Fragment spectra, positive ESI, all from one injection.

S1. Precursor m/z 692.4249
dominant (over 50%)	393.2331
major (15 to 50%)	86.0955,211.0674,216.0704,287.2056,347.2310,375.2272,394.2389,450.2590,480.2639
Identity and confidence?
Tentative composition C33H59N5NaO9+. This scan alone may not settle the call. It comes off at 2.4 min.
Peak assignments: m/z 86.0955 C5H12N+

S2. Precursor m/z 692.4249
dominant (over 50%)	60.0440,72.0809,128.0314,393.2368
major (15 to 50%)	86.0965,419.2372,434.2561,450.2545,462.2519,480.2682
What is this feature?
Likely formula C33H59N5O9 ([M+Na]+, ion C33H59N5NaO9+). This scan alone may not settle the call. It comes off at 2.4 min.
Peak assignments: m/z 60.0440 C2H6NO+; m/z 72.0809 C4H10N+; m/z 86.0965 C5H12N+; m/z 128.0314 C3H7NNaO3+

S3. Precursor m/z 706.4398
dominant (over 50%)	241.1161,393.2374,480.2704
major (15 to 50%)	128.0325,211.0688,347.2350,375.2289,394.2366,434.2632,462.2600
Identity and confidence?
Likely formula C34H61N5O9 ([M+Na]+, ion C34H61N5NaO9+). Another ion of the same compound would help confirm this. It comes off at 2.5 min.
Peak assignments: m/z 394.2366 C23H33NNaO3+

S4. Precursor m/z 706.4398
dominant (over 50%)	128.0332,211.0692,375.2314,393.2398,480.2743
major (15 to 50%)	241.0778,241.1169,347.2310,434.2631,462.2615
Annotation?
Likely formula C34H61N5O9 ([M+Na]+, ion C34H61N5NaO9+). Another ion of the same compound would help confirm this. It comes off at 2.5 min.
Peak assignments: m/z 128.0332 C5H6NO3+

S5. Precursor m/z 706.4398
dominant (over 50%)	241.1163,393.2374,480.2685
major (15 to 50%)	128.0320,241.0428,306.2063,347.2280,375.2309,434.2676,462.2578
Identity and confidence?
Tentative composition C34H61N5NaO9+. Another ion of the same compound would help confirm this. It comes off at 2.5 min.
Peak assignments: m/z 128.0320 C3H7NNaO3+; m/z 306.2063 C18H28NO3+

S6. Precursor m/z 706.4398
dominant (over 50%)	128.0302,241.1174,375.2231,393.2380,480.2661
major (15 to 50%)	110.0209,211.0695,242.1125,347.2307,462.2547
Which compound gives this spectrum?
Tentative composition C34H61N5NaO9+. Another ion of the same compound would help confirm this. It comes off at 2.5 min.
Peak assignments: m/z 110.0209 C3H5NNaO2+

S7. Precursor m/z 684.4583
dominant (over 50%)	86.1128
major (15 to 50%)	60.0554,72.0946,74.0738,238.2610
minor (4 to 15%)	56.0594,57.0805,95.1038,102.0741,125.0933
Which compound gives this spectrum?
Tentative composition C34H62N5O9+. This scan alone may not settle the call. Some main peaks are unassigned, so the spectrum may be mixed. It comes off at 2.5 min.

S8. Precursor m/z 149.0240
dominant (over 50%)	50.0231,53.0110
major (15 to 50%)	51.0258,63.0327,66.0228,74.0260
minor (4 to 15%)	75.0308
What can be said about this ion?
Tentative composition C8H5O3+. Some main peaks are unassigned, so the spectrum may be mixed. It comes off at 2.5 min.

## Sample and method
Source: Antarctic bacteria
MS platform: Agilent QTOF
Preparation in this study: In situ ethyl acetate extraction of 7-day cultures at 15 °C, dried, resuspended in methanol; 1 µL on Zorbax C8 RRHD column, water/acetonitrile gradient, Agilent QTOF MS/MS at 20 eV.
Run details: treatment: lipopolysaccharide (LPS); medium: CGA
Study: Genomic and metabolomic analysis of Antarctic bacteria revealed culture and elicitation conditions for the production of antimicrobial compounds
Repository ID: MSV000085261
